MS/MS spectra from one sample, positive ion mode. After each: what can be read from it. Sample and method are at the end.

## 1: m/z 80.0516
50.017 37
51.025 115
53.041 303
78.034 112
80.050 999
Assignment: Ion formula C5H6N+; adduct and structure open. It comes off at 11.5 min.

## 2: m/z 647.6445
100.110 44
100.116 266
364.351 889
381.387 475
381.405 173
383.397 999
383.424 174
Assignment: C42H83N2O2+; most likely C42H82N2O2 as [M+H]+. No structure assigned. It comes off at 11.8 min.

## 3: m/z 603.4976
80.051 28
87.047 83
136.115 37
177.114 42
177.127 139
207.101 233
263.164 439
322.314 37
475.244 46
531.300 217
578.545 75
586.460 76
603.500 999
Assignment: Tentative composition C36H68NaO5+. It comes off at 11.6 min.
Fragment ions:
- 177.127 C12H17O+
- 207.101 C12H15O3+
- 263.164 C16H23O3+
- 603.500 C36H68NaO5+ precursor

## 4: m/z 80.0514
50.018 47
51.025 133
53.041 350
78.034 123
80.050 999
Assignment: Ion formula C5H6N+; adduct and structure open. It comes off at 11.6 min.

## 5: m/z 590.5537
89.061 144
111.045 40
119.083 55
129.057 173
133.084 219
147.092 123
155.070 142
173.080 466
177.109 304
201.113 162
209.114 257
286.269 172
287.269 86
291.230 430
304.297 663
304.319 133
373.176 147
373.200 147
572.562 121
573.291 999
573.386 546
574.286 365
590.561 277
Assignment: Tentative composition C38H72NO3+. This ion alone may not settle the call. Much of the strong signal is not assigned to this ion. It comes off at 11.7 min.

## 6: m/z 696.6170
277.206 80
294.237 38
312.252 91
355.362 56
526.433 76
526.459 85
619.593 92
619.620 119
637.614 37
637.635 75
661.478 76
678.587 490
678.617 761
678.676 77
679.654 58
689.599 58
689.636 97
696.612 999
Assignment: Tentative composition C42H82NO6+. A better scan would help confirm this. It comes off at 11.8 min.

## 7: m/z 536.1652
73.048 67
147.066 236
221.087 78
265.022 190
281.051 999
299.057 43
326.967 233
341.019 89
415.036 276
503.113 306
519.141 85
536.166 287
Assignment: Reads as siloxane background ion. (p = 0.95). It comes off at 11.5 min.

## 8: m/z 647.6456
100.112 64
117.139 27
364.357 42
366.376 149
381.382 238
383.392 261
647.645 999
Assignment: C42H83N2O2+; most likely C42H82N2O2 as [M+H]+. No structure assigned. Likely class: Fatty Acyls. (p = 0.95). It comes off at 11.8 min.
Possible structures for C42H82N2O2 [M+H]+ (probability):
- CCCCCCCCC=CCCCCCCCC(=O)NCCCCC(C)NC(=O)CCCCCCCCCCCCCCCCC (0.20)
- CCCCCCCCC=CCCCCCCCC(=O)NCCCCCCNC(=O)CCCCCCCCCCCCCCCCC (in silico) (0.13)
- something else (0.67)
Fragment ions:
- 100.112 C6H14N+
- 117.139 C6H17N2+
- 364.357 C24H46NO+
- 366.376 C24H48NO+
- 381.382 C24H49N2O+
- 647.645 C42H83N2O2+ precursor

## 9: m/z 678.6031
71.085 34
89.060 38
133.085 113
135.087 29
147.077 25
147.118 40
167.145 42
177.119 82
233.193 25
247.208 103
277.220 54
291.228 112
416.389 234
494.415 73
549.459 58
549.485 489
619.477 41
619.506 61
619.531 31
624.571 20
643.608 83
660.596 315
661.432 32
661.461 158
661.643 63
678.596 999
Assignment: By mass alone: 89.060 C4H9O2+, 71.085 C5H11+. It comes off at 11.7 min.

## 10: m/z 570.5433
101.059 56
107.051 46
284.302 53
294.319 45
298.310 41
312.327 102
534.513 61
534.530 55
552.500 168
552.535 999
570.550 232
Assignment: Candidate ion formulas, none certain: C35H72NO4+ (score 0.91, explains 50%). The first would be C35H71NO4 as [M+H]+. Under C35H72NO4+: main product ions: 552.535 C35H70NO3+, 312.327 C20H42NO+, 298.310 C19H40NO+, 101.059 C5H9O2+. Mass differences fit H2O to 552.535. It comes off at 11.5 min.

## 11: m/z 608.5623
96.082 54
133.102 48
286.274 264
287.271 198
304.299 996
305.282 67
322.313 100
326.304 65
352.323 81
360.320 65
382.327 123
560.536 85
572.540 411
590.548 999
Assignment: Likely the lipid Cer 38:2;O3 (C38H73NO4, [M+H]+). (p = 0.85). It comes off at 11.7 min.
Fragment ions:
- 133.102 C10H13+
- 286.274 C17H36NO2+
- 304.299 C21H38N+
- 326.304 C20H40NO2+
- 352.323 C22H42NO2+
- 572.540 C38H70NO2+ (2 H2O lost)
- 590.548 C38H72NO3+ (H2O lost)

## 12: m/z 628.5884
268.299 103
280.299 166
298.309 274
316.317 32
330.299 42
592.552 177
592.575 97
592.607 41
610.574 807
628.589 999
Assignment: Likely the lipid Cer 38:0;O4 (C38H77NO5, [M+H]+). A better scan would help confirm this. (p = 0.85). It comes off at 11.7 min.
Fragment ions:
- 268.299 C18H38N+
- 280.299 C19H38N+
- 298.309 C19H40NO+
- 330.299 C19H40NO3+
- 610.574 C38H76NO4+ (H2O lost)
- 628.589 C38H78NO5+ precursor

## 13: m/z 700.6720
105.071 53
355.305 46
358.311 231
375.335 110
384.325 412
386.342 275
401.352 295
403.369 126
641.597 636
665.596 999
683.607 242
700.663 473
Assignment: Mass differences fit C3H9N to 641.597. By mass alone: 105.071 C8H9+. It comes off at 11.8 min.

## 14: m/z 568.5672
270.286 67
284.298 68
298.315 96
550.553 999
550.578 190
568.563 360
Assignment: A weak lead: Cer 36:0;O2, C36H73NO3, [M+H]+. A better scan would help confirm this. (p = 0.64). It comes off at 11.8 min.
Fragment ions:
- 550.553 C36H72NO2+ (H2O lost)
- 568.563 C36H74NO3+ precursor

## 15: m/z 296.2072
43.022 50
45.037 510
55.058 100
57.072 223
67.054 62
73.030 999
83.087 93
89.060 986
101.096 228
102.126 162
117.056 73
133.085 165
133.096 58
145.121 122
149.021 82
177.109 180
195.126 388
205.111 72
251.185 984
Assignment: Mass differences fit CH3NO to 251.185. By mass alone: 133.096 C5H13N2O2+, 89.060 C4H9O2+, 67.054 C5H7+. Often a marker: 89.060 (polyethylene glycol unit); isomers are possible. It comes off at 11.5 min.

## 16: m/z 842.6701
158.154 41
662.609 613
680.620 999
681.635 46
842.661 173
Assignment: A weak lead: HexCer 42:2;O4, C48H91NO10, [M+H]+. (p = 0.54). It comes off at 11.7 min.
Fragment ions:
- 158.154 C9H20NO+
- 662.609 C42H80NO4+
- 680.620 C42H82NO5+
- 681.635 C43H85O5+

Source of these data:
Source given for the study: unidentified soil organisms
Instrument: TripleTOF 5600
This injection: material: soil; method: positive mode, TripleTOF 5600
Data set: Nitrogen deposition soil samples
